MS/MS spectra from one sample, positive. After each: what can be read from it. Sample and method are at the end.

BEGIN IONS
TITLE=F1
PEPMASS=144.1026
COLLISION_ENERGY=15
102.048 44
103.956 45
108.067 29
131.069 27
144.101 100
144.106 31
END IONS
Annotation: Tentative composition C7H14NO2+. This scan alone may not settle the call. Much of the strong signal is not assigned to this ion. Observed at 11.7 min.

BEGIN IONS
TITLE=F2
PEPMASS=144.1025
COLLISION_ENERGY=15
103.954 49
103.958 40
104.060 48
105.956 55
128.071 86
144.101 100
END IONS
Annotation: Tentative composition C7H14NO2+. Observed at 11.9 min.

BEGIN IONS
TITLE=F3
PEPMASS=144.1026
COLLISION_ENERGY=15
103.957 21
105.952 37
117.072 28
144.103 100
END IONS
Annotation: The ion is C7H14NO2+. This scan alone may not settle the call. Observed at 12.2 min.

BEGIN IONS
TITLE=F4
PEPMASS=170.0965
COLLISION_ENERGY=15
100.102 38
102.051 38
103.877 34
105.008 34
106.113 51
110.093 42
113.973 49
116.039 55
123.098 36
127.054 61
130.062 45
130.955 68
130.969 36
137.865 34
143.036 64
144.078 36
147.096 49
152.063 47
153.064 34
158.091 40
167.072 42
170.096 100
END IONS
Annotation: The ion is C12H12N+. This scan alone may not settle the call. Much of the strong signal is not assigned to this ion. Observed at 12.0 min.

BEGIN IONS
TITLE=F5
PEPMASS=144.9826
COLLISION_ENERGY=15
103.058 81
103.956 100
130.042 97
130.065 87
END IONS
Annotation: Tentative composition C5H2N2NaS+. This scan alone may not settle the call. Much of the strong signal is not assigned to this ion. Observed at 12.1 min.

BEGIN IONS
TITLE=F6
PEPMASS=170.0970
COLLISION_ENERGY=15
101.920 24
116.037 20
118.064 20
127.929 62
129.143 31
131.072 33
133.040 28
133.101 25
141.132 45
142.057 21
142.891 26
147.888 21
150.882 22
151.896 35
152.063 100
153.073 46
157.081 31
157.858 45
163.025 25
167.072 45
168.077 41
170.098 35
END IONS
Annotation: The ion is C12H12N+. This scan alone may not settle the call. Much of the strong signal is not assigned to this ion. Observed at 11.7 min.

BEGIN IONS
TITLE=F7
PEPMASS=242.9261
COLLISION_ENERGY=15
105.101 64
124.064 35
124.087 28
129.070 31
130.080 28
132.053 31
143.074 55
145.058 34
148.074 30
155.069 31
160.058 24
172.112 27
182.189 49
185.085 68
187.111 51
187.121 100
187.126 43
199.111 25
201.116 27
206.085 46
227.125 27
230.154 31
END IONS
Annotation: No annotation. Observed at 11.6 min.

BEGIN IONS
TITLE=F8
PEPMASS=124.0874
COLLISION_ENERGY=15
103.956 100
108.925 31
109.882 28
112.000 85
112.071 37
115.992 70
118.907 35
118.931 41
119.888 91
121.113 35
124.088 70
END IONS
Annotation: Tentative composition C6H10N3+. This scan alone may not settle the call. Much of the strong signal is not assigned to this ion. Observed at 12.2 min.

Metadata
MS platform: Waters SYNAPT G2-S
